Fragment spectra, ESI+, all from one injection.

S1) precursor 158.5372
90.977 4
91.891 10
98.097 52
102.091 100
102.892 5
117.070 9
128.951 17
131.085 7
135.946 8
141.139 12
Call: Unassigned. tR 9.1 min.

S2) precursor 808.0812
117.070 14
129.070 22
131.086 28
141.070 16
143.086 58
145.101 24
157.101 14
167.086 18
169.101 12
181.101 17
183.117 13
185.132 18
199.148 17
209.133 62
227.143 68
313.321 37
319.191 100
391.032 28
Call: Fragments with one fitting formula: 157.101 C12H13+, 145.101 C11H13+, 143.086 C11H11+, 141.070 C11H9+, 131.086 C10H11+, 129.070 C10H9+, 117.070 C9H9+. tR 9.1 min.

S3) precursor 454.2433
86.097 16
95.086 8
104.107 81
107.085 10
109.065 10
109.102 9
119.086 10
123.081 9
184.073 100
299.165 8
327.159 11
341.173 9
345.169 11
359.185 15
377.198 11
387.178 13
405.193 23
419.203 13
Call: Tentative formulas, best first: C23H36NO8+ (73% of fragment height). Assuming C23H36NO8+: fragments: 359.185 C21H27O5+, 345.169 C20H25O5+, 327.159 C20H23O4+, 123.081 C8H11O+, 119.086 C9H11+, 109.102 C8H13+, 109.065 C7H9O+, 107.085 C8H11+, 95.086 C7H11+. tR 9.1 min.

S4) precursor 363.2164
95.049 9 C6H7O+
101.060 8 C5H9O2+
129.055 36 C6H9O3+
155.070 7 C8H11O3+
159.117 10 C12H15+
177.091 8 C11H13O2+ (loss of C10H18O3)
187.112 7 C13H15O+ (loss of C8H16O4)
193.105 7
211.114 8
215.107 10 C14H15O2+ (loss of C7H16O3)
229.122 8 C15H17O2+ (loss of C6H14O3)
243.139 7 C16H19O2+ (loss of C5H12O3)
271.169 9 C18H23O2+ (loss of C3H8O3)
289.143 10 C17H21O4+ (loss of C4H10O)
313.179 6 C20H25O3+ (loss of CH6O2)
331.191 17 C20H27O4+ (loss of CH4O)
345.205 13
363.217 100 precursor
Call: Ion C21H31O5+, likely [M+H]+ of C21H30O5; structure open. Estimated probability 0.81. tR 9.1 min.

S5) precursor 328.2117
107.086 2
139.039 62 C7H7O3+ (loss of C10H23NO2)
149.096 9 C10H13O+ (loss of C7H17NO4)
153.055 3
155.107 3
163.112 3
181.050 100
181.122 3
191.107 7
199.060 92 C9H11O5+ (loss of C8H19N)
209.117 28 C12H17O3+ (loss of C5H13NO2)
219.102 2
237.112 3
265.180 3
279.123 4
279.159 2
293.175 6 C17H25O4+ (loss of H2O + NH3)
328.216 5 precursor
Call: Ion C17H30NO5+, likely [M+NH4]+ of C17H26O5; structure open. Estimated probability 0.87. tR 9.1 min.

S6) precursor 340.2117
157.170 6
161.096 3
184.170 5 C11H22NO+ (loss of C7H8O4)
207.102 100 C12H15O3+ (loss of C6H15NO2)
211.181 10
221.118 16 C13H17O3+ (loss of C5H13NO2)
231.103 3
231.138 3
245.154 5 C16H21O2+ (loss of C2H9NO3)
247.169 3
263.164 3
267.123 5 C14H19O5+ (loss of C4H11N)
273.149 4 C17H21O3+ (loss of CH9NO2)
291.123 3
291.159 9 C17H23O4+ (loss of CH7NO)
305.175 5 C18H25O4+ (loss of H2O + NH3)
323.148 3
323.186 11 C18H27O5+ (loss of NH3)
Call: Ion C18H30NO5+, likely [M+NH4]+ of C18H26O5; structure open. Estimated probability 0.86. tR 9.1 min.
Possible structures for C18H26O5 [M+NH4]+ (probability): 0.05 C=CC1(C)CC(=O)C(CC(=O)OC)(CC(=O)OC)CC1C(=C)C; 0.04 COC(=O)C(C)(C)c1ccc(CC(=O)OC(C)(C)C)cc1OC; 0.03 COC12OOC3(C=C1C(=O)C(C)(C)C(=O)C2(C)C)CCCCC3; 0.88 not listed

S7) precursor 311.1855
111.044 4
125.060 1
153.055 8 C8H9O3+ (loss of C9H18O2)
163.112 1
181.050 5 C9H9O4+ (loss of C8H18O)
181.122 3
191.107 6 C12H15O2+ (loss of C5H12O3)
209.117 100 C12H17O3+ (loss of C5H10O2)
219.101 2
237.112 74 C13H17O4+ (loss of C4H10O)
255.123 14 C13H19O5+ (loss of C4H8)
293.175 7 C17H25O4+ (loss of H2O)
311.186 6 precursor
Call: Ion formula probably C17H27O5+. Estimated probability 0.83. tR 9.1 min.

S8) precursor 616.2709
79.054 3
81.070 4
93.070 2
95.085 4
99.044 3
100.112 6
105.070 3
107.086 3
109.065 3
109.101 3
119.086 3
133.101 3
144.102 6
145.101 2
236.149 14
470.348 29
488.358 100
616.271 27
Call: Fragments with one fitting formula: 144.102 C7H14NO2+, 100.112 C6H14N+. tR 9.1 min.

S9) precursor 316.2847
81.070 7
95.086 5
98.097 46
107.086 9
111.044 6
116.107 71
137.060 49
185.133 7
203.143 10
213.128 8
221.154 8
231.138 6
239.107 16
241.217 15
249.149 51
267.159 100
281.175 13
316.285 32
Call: Ion C18H38NO3+, likely [M+H]+ of C18H37NO3; structure open. tR 9.2 min.

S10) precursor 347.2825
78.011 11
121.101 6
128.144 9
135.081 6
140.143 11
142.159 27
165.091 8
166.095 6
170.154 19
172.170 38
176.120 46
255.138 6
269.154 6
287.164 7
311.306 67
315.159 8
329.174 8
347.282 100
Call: Precursor loses HCl to 311.306. Fragments with one fitting formula: 172.170 C10H22NO+, 170.154 C10H20NO+, 142.159 C9H20N+, 140.143 C9H18N+, 135.081 C9H11O+, 128.144 C8H18N+, 121.101 C9H13+. tR 9.2 min.

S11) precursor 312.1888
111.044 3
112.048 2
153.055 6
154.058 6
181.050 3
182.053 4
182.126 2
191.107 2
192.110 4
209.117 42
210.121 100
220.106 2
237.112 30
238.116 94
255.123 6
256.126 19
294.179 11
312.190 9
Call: Ion formula probably C17H27O5+. What was isolated is the M+1 isotope of that ion. tR 9.2 min.

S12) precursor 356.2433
109.029 4 C6H5O2+
115.075 8 C6H11O2+
153.055 4 C8H9O3+
174.997 5
201.127 5
207.023 4
209.117 69 C12H17O3+ (loss of C7H17NO2)
229.123 8
237.112 100
247.133 5
255.123 33 C13H19O5+ (loss of C6H15N)
261.149 8 C16H21O3+ (loss of C3H13NO2)
289.144 5
293.175 25 C17H25O4+ (loss of C2H9NO)
307.154 12
311.186 60 C17H27O5+ (loss of C2H7N)
321.169 5
339.181 4
Call: Ion formula probably C19H34NO5+. Estimated probability 0.76. tR 9.2 min.

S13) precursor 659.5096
79.055 42 C6H7+
81.070 100 C6H9+
93.070 53 C7H9+
95.086 97 C7H11+
105.070 69 C8H9+
107.086 43 C8H11+
109.101 64 C8H13+
119.086 39 C9H11+
121.101 94 C9H13+
123.117 35 C9H15+
131.086 44 C10H11+
133.101 42 C10H13+
135.117 71 C10H15+
145.102 42 C11H13+
147.117 39 C11H15+
149.133 42 C11H17+
369.352 42
387.364 45
Call: Ion formula probably C37H71O9+. Another ion of the same compound would help confirm this. Estimated probability 0.77. tR 9.2 min.

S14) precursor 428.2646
107.086 5 C8H11+
109.065 7 C7H9O+
115.075 5 C6H11O2+
121.101 6 C9H13+
125.060 12 C7H9O2+
143.070 7 C7H11O3+
163.112 20 C11H15O+
173.096 6 C12H13O+
181.122 100 C11H17O2+
205.123 6 C13H17O2+
287.165 5
311.164 6 C20H23O3+ (loss of C2H15NO4)
329.176 10 C20H25O4+ (loss of C2H13NO3)
347.149 5
347.186 8 C20H27O5+ (loss of C2H11NO2)
361.202 15 C21H29O5+ (loss of CH9NO2)
379.175 9
379.214 7
Call: Ion C22H38NO7+, likely [M+NH4]+ of C22H34O7; structure open. Estimated probability 0.84. tR 9.2 min.

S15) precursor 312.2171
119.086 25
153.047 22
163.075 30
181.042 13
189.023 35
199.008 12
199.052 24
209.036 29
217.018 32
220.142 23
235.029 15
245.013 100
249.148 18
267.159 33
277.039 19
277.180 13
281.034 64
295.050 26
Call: Ion C17H30NO4+, likely [M+NH4]+ of C17H26O4; structure open. Some main peaks are unassigned, so the spectrum may be mixed. tR 9.2 min.

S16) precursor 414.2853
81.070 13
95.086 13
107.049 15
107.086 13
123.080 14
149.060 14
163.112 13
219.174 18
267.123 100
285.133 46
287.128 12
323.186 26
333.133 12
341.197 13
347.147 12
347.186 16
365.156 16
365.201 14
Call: The ion is C22H40NO6+. A better scan would help confirm this. Some main peaks are unassigned, so the spectrum may be mixed. tR 9.2 min.

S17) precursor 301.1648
85.029 2
113.060 44 C6H9O2+ (loss of C9H16O4)
119.086 1
121.065 1
125.060 2
149.096 2
150.099 1
167.071 1
175.076 10
189.091 4
199.112 1
217.086 100 C13H13O3+ (loss of C2H12O3)
217.156 1
223.113 1
240.233 1
241.122 4
243.138 2
283.169 1
Call: Ion formula probably C15H25O6+. A better scan would help confirm this. Estimated probability 0.77. tR 9.2 min.

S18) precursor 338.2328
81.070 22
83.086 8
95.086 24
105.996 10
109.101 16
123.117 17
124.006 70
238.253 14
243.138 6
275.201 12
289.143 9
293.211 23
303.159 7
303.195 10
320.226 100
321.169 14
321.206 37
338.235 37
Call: The ion is C19H32NO4+. A better scan would help confirm this. tR 9.3 min.

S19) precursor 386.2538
107.086 34 C8H11+
109.065 32 C7H9O+
119.086 28 C9H11+
121.101 29 C9H13+
131.086 28 C10H11+
137.096 26 C9H13O+
145.101 29 C11H13+
149.096 34 C10H13O+
191.106 39 C12H15O2+ (loss of C8H21NO4)
259.133 36
277.144 29
291.159 37 C17H23O4+ (loss of C3H13NO2)
305.139 37
309.170 27 C17H25O5+ (loss of C3H11NO)
319.154 31
319.191 26 C19H27O4+ (loss of CH9NO2)
337.165 100
337.202 39 C19H29O5+ (loss of CH7NO)
Call: Ion C20H36NO6+, likely [M+NH4]+ of C20H32O6; structure open. Estimated probability 0.82. tR 9.3 min.

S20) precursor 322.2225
83.049 8 C5H7O+
89.060 16 C4H9O2+
97.065 5 C6H9O+
107.086 7 C8H11+
111.044 31 C6H7O2+
115.075 21 C6H11O2+
129.055 9 C6H9O3+ (loss of C9H23NO3)
143.070 24 C7H11O3+ (loss of C8H21NO3)
145.122 19 C8H17O2+ (loss of C7H15NO4)
155.070 28 C8H11O3+ (loss of C7H21NO3)
161.081 19 C7H13O4+ (loss of C8H19NO2)
163.133 13 C8H19O3+ (loss of C7H13NO3)
187.097 100
199.169 59 C12H23O2+ (loss of C3H9NO4)
217.106 5
259.169 8
287.164 9
305.175 13
Call: Ion C15H32NO6+, likely [M+NH4]+ of C15H28O6; structure open. Estimated probability 0.98. tR 9.3 min.

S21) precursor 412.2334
95.086 30 C7H11+
107.086 29 C8H11+
109.101 30 C8H13+
121.101 31 C9H13+
183.186 39
224.157 40 C17H20+•
239.144 28
257.154 28
285.148 39 C18H21O3+ (loss of C3H13NO4)
303.160 44 C18H23O4+ (loss of C3H11NO3)
317.175 48 C19H25O4+ (loss of C2H9NO3)
331.191 40 C20H27O4+ (loss of CH7NO3)
335.186 29 C19H27O5+ (loss of C2H7NO2)
345.170 48 C20H25O5+ (loss of CH9NO2)
349.321 34
363.180 75 C20H27O6+ (loss of CH7NO)
367.332 100
377.195 42
Call: Ion C21H34NO7+, likely [M+NH4]+ of C21H30O7; structure open. A better scan would help confirm this. Estimated probability 0.91. tR 9.3 min.

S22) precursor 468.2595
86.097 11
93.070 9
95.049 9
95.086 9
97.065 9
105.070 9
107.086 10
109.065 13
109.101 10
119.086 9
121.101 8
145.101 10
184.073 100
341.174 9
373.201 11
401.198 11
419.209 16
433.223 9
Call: Tentative formulas, best first: C24H38NO8+ (90% of fragment height). Assuming C24H38NO8+: peaks explained: 433.223 C24H33O7+, 373.201 C22H29O5+, 341.174 C21H25O4+, 145.101 C11H13+, 121.101 C9H13+, 119.086 C9H11+, 109.101 C8H13+, 109.065 C7H9O+, 107.086 C8H11+, 105.070 C8H9+, 97.065 C6H9O+, 95.086 C7H11+, 95.049 C6H7O+, 93.070 C7H9+. tR 9.3 min.

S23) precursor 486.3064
83.049 17 C5H7O+
101.060 8 C5H9O2+
107.049 14 C7H7O+
109.065 7 C7H9O+
135.081 5 C9H11O+
147.080 5 C10H11O+
149.060 18 C9H9O2+
151.075 7 C9H11O2+
163.112 26 C11H15O+
173.081 49 C8H13O4+
191.091 33 C8H15O5+
205.122 7 C13H17O2+
219.175 26 C15H23O+
267.123 36 C14H19O5+
323.186 41 C18H27O5+ (loss of C7H17NO3)
339.144 58
395.207 100
451.276 10
Call: Ion C25H44NO8+, likely [M+NH4]+ of C25H40O8; structure open. Estimated probability 0.76. tR 9.3 min.

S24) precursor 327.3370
81.070 5 C6H9+
93.070 5 C7H9+
95.049 5 C6H7O+
95.086 6 C7H11+
98.984 31
105.070 5 C8H9+
107.086 5 C8H11+
109.101 5 C8H13+
119.086 4 C9H11+
121.101 6 C9H13+
147.117 5 C11H15+ (loss of C9H28N2O)
156.139 21 C9H18NO+ (loss of C11H25N)
156.175 100 C10H22N+ (loss of C10H21NO)
189.127 4
203.107 4
217.122 6
267.137 5
327.337 71 precursor
Call: Ion formula probably C20H43N2O+. A better scan would help confirm this. Estimated probability 0.71. tR 9.3 min.

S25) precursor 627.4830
79.055 15 C6H7+
81.070 39 C6H9+
91.054 17 C7H7+
93.070 25 C7H9+
95.086 33 C7H11+
105.070 15 C8H9+
107.085 15 C8H11+
109.065 13 C7H9O+
109.101 25 C8H13+
119.085 17 C9H11+
121.101 25 C9H13+
131.085 14 C10H11+
133.101 16 C10H13+
135.117 25 C10H15+
145.101 14 C11H13+
149.133 15 C11H17+
151.076 13 C9H11O2+
309.243 100 C19H33O3+
Call: Ion C36H67O8+, likely [M+H]+ of C36H66O8; structure open. Estimated probability 0.80. tR 9.4 min.

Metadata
Source given for the study: Ocean Environmental Samples
MS platform: Q Exactive
Run details: method: Q Exactive LC-MS
Study: 220420 PlumesBlooms EnvMetabOrbi
